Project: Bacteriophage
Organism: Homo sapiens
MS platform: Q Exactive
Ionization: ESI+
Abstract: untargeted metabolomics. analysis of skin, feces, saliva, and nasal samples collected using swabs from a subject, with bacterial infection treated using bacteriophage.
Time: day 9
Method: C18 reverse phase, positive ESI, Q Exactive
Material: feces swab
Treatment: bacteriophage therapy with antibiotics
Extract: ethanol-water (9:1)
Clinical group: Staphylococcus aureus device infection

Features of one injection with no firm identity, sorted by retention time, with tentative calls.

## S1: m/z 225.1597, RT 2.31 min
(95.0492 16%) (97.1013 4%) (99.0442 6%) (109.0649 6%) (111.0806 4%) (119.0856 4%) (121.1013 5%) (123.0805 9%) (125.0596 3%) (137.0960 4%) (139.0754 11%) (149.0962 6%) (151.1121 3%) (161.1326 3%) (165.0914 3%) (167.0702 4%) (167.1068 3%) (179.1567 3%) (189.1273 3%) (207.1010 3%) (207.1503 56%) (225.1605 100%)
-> Main product ions: 149.0962 C10H13O+, 139.0754 C8H11O2+, 123.0805 C8H11O+, 109.0649 C7H9O+, 99.0442 C5H7O2+, 95.0492 C6H7O+. Ion C12H21N2O2+, likely [M+H]+ of C12H20N2O2; structure open.

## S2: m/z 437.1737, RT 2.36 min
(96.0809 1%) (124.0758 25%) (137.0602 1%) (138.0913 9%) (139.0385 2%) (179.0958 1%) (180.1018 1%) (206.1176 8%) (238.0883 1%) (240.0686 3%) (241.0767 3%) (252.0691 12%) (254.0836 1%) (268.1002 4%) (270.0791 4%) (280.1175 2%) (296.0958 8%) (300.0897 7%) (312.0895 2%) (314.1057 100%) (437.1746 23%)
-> Ranked ion formulas (unconfirmed): C21H29N2O6S+, score 0.41. Small ions: 138.0913 C8H12NO+, 124.0758 C7H10NO+.

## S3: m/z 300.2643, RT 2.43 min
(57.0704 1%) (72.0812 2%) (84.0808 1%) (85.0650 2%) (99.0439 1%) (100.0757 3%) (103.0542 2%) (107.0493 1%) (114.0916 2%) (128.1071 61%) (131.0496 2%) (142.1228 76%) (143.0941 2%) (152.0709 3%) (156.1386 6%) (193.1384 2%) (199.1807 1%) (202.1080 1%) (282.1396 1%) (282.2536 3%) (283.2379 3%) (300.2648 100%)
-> Best ion formula, uncertain: C16H34N3O2+. A better scan would help confirm this.

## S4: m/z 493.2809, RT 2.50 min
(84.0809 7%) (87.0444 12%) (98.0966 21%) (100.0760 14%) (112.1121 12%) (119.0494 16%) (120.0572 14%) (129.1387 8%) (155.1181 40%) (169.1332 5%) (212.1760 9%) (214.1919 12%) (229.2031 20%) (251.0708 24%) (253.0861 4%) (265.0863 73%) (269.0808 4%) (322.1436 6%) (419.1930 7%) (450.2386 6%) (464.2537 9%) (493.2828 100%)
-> Fragment formulas: 265.0863 C17H13O3+, 155.1181 C8H15N2O+. [M+H]+ of C28H36N4O4; a weak lead is O=C1C2c3cc(ccc3OC2c2ccc(O)cc2)C2CC(O)=NCCCN1CCCCNCCCN2 or something close to it. Class: 2-arylbenzofuran flavonoids.
Ranked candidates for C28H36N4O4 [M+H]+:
  O=C1C2c3cc(ccc3OC2c2ccc(O)cc2)C2CC(O)=NCCCN1CCCCNCCCN2: 0.35
  O=C1CC2NCCCNCCCCN(CCCN1)C(=O)C=Cc1ccc(O)c(c1)Oc1ccc2cc1: 0.12
  O=C1CC2NCCCNCCCCN(CCCN1)C(=O)C1c3c(cccc32)OC1c1ccc(O)cc1: 0.11
  O=C1CC2NCCCCNCCCN(CCCN1)C(=O)C1c3cc2ccc3OC1c1ccc(O)cc1: 0.06
  something else: 0.36

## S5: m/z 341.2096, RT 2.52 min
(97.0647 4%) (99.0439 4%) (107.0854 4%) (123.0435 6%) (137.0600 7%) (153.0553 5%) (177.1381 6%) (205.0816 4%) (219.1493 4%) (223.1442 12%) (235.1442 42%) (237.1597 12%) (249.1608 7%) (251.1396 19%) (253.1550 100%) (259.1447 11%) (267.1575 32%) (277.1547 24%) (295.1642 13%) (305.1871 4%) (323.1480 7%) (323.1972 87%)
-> Assigned ions: 323.1972 C17H27N2O4+, 253.1550 C13H21N2O3+, 235.1442 C13H19N2O2+. Best ion formula, uncertain: C17H29N2O5+.

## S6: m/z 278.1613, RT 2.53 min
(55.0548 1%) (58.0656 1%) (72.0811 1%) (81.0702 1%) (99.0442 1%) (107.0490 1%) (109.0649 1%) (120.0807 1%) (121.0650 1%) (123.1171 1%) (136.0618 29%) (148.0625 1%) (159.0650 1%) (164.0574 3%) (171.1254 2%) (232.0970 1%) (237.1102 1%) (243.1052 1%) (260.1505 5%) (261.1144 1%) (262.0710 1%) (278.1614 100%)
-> Fragment formulas: 260.1505 C13H18N5O+, 164.0574 C6H6N5O+, 136.0618 C5H6N5+, 58.0656 C3H8N+. Best ion formula, uncertain: C13H20N5O2+.
Ranked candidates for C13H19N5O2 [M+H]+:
  CCCC=CC(O)C(CO)n1cnc2c(N)ncnc21 (in silico): 0.11
  something else: 0.89

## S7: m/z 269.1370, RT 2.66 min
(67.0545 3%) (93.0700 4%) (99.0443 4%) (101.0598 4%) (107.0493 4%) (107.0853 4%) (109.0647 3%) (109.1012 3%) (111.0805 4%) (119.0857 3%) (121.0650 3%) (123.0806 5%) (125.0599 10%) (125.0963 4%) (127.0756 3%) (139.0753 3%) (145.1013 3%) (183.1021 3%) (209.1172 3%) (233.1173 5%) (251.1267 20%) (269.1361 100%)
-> Mass differences fit H2O to 251.1267, C6H10O5 to 107.0853. Small ions: 125.0963 C8H13O+, 125.0599 C7H9O2+, 123.0806 C8H11O+, 111.0805 C7H11O+, 107.0853 C8H11+, 107.0493 C7H7O+, 101.0598 C5H9O2+, 93.0700 C7H9+.

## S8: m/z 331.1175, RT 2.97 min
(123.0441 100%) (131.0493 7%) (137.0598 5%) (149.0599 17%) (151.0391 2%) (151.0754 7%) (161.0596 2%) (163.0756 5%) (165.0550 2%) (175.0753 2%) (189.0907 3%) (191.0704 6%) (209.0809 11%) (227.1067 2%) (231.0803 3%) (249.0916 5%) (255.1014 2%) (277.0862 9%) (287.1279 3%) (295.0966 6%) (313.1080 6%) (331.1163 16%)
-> Fragment formulas: 277.0862 C18H13O3+, 209.0809 C11H13O4+, 149.0599 C9H9O2+, 123.0441 C7H7O2+. [M+H]+ of C18H18O6; best candidate, uncertain: 3,4-bis[(3,4-dihydroxyphenyl)methyl]oxolan-2-one, O=C1OCC(Cc2ccc(O)c(O)c2)C1Cc1ccc(O)c(O)c1. Class: Furanoid lignans.
Ranked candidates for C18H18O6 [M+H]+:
  3,4-bis[(3,4-dihydroxyphenyl)methyl]oxolan-2-one, O=C1OCC(Cc2ccc(O)c(O)c2)C1Cc1ccc(O)c(O)c1: 0.53
  4,4-bis[(3,4-dihydroxyphenyl)methyl]oxolan-2-one, O=C1CC(Cc2ccc(O)c(O)c2)(Cc2ccc(O)c(O)c2)CO1: 0.06
  something else: 0.41

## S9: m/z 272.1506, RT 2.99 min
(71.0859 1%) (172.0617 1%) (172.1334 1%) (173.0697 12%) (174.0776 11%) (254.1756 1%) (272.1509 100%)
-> Fragments: 174.0776 C8H8N5+, 172.0617 C8H6N5+, 71.0859 C5H11+. Likely 1,N6-4-Oxo-(2E)-nonenal-adenine, CCCCCC(=O)Cc1cnc2c3[nH]cnc3ncn12 (C14H17N5O, [M+H]+).
Ranked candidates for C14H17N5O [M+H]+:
  1,N6-4-Oxo-(2E)-nonenal-adenine, CCCCCC(=O)Cc1cnc2c3[nH]cnc3ncn12: 0.79
  something else: 0.21

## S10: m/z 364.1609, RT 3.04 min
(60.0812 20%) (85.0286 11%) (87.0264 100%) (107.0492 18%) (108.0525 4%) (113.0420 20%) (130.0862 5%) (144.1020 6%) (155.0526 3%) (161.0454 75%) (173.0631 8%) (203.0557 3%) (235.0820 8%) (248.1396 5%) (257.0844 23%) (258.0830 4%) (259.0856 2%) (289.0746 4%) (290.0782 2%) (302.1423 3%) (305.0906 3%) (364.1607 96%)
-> Ranked ion formulas (unconfirmed): C16H30NO4S2+, score 0.74. The first would be C16H29NO4S2 as [M+H]+. Under C16H30NO4S2+: fragment formulas: 257.0844 C12H17O4S+, 161.0454 C7H13S2+, 113.0420 C6H9S+, 87.0264 C4H7S+.

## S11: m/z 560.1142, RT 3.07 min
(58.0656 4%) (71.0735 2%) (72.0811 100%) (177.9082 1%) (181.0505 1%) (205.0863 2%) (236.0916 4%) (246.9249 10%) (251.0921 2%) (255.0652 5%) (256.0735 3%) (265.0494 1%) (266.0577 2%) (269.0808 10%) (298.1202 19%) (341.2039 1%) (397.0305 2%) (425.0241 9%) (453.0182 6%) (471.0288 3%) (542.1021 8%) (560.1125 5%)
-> Ranked ion formulas (unconfirmed): C20H28NNaO14P+, score 0.65; C21H28ClNNaO13+, score 0.09. The first would be C20H28NO14P as [M+Na]+. Under C20H28NNaO14P+: peaks explained: 269.0808 C16H13O4+, 72.0811 C4H10N+.

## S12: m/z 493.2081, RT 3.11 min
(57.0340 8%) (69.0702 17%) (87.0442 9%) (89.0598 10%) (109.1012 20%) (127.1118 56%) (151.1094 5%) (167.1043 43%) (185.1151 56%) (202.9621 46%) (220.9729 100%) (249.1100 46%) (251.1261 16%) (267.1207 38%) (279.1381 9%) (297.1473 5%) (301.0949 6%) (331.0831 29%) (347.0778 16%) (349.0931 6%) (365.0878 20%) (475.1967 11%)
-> Fragment formulas: 331.0831 C12H20NaO7S+, 220.9729 C4H6NaO7S+, 202.9621 C4H4NaO6S+, 185.1151 C8H18NaO3+, 167.1043 C8H16NaO2+, 127.1118 C8H15O+. Ion C20H38NaO10S+, likely [M+Na]+ of C20H38O10S; structure open.

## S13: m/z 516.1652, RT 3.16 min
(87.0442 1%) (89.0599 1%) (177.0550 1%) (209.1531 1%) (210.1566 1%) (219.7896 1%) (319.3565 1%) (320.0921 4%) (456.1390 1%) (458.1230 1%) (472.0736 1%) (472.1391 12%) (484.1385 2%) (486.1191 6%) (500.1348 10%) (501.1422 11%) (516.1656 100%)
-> Assigned ions: 500.1348 C28H22NO8+, 486.1191 C27H20NO8+, 484.1385 C28H22NO7+, 472.1391 C27H22NO7+, 458.1230 C26H20NO7+, 320.0921 C19H14NO4+. [M+H]+ of C29H25NO8; a weak lead is COc1cc2c(cc1O)CCn1c-2c(-c2ccc(OC)c(OC)c2)c2c3cc(OC)c(O)cc3oc(=O)c21 or something close to it.

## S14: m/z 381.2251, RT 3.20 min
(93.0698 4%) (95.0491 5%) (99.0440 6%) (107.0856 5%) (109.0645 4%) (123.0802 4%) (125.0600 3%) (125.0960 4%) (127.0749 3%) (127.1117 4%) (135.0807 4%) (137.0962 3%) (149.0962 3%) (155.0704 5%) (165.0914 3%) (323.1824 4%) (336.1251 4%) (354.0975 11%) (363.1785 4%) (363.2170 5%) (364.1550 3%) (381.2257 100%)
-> Best ion formula, uncertain: C19H34NaO6+. A better scan would help confirm this.

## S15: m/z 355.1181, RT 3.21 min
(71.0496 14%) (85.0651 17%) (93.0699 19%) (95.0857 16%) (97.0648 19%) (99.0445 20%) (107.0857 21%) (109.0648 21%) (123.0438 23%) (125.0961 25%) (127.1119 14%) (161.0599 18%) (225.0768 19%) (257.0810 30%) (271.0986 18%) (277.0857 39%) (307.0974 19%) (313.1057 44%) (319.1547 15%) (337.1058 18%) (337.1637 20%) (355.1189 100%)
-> Peaks explained: 277.0857 C18H13O3+, 257.0810 C15H13O4+, 125.0961 C8H13O+, 123.0438 C7H7O2+. Best ion formula, uncertain: C20H19O6+.

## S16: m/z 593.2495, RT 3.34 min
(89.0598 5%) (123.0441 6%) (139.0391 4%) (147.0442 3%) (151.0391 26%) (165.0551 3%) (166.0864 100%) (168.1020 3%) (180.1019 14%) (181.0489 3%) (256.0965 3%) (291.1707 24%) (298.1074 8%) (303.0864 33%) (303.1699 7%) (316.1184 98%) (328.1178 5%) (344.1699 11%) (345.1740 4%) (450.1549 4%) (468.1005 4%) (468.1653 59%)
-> Ranked ion formulas (unconfirmed): C32H37N2O9+, score 0.28. Small ions: 166.0864 C9H12NO2+, 123.0441 C7H7O2+.

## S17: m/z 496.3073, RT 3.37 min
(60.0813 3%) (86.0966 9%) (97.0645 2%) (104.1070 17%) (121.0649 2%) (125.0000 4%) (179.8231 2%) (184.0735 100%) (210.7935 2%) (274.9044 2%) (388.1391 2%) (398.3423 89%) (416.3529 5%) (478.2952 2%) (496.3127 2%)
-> Small ions: 104.1070 C5H14NO+, 86.0966 C5H12N+. Possible markers: 104.1070 (choline).

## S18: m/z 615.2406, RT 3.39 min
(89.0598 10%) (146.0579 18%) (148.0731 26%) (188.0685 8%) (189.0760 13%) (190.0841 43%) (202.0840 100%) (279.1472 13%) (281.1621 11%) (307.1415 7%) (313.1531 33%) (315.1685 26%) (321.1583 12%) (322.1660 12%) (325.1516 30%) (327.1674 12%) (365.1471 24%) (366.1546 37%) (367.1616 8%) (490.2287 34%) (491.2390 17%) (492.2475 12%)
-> Ranked ion formulas (unconfirmed): C27H39N2O14+, score 0.20. Small ions: 89.0598 C4H9O2+.

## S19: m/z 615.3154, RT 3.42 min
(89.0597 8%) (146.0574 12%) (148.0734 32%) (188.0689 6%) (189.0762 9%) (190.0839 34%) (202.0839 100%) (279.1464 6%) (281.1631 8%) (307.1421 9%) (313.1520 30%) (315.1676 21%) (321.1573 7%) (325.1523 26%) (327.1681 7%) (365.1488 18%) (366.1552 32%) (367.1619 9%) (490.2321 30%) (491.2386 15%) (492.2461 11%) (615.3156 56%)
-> Peaks explained: 490.2321 C26H33N3NaO5+, 325.1523 C17H22N2NaO3+, 313.1520 C16H22N2NaO3+, 202.0839 C10H13NNaO2+, 190.0839 C9H13NNaO2+, 148.0734 C7H11NNaO+. [M+Na]+ of C33H44N4O6; best candidate, uncertain: Urobilinogen, CCC1=C(C)C(Cc2[nH]c(Cc3[nH]c(CC4NC(=O)C(C)=C4CC)c(C)c3CCC(=O)O)c(CCC(=O)O)c2C)NC1=O. Class: Tetrapyrroles and derivatives.
Ranked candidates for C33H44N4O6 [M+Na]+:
  Urobilinogen, CCC1=C(C)C(Cc2[nH]c(Cc3[nH]c(CC4NC(=O)C(C)=C4CC)c(C)c3CCC(=O)O)c(CCC(=O)O)c2C)NC1=O: 0.63
  CCC1=C(C)C(Cc2[nH]c(Cc3[nH]c(CC4NC(=O)C(CC)=C4C)c(C)c3CCC(=O)O)c(CCC(=O)O)c2C)NC1=O: 0.04
  something else: 0.33

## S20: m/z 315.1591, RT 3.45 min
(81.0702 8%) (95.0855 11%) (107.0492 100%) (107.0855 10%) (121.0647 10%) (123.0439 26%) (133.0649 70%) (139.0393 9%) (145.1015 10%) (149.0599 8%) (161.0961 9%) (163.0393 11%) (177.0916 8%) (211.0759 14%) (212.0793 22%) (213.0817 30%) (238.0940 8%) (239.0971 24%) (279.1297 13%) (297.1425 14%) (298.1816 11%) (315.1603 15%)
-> Assigned ions: 133.0649 C9H9O+, 123.0439 C7H7O2+, 107.0492 C7H7O+. Ion C19H23O4+, likely [M+H]+ of C19H22O4; structure open.

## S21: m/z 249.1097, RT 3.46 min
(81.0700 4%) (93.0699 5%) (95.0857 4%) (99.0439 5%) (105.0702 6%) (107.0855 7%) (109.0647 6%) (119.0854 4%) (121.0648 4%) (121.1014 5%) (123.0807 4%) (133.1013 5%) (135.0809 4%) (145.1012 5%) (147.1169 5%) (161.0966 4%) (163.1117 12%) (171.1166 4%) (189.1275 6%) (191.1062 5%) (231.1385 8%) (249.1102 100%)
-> Main product ions: 163.1117 C11H15O+, 109.0647 C7H9O+, 107.0855 C8H11+, 105.0702 C8H9+. Ion C12H18NaO4+, likely [M+Na]+ of C12H18O4; structure open.

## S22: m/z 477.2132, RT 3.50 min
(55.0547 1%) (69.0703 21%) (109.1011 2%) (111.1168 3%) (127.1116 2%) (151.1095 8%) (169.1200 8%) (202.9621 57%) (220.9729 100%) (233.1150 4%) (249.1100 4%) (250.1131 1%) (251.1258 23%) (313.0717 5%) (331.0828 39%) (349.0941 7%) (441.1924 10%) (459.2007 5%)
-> Ion C20H38NaO9S+, likely [M+Na]+ of C20H38O9S; structure open. Class: Fatty Acyls.
